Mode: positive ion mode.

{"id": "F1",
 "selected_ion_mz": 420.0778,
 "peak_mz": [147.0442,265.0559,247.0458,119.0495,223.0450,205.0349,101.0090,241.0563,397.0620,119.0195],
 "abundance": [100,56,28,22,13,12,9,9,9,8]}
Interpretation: No formula scored well. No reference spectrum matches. Collision energy 27.5.

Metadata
Species named by the depositors: Rhynchosia volubilis
MS platform: Q Exactive
Project: Reference metabolome of Rhynchosia volubilis, several tissues, redundant spectra removed
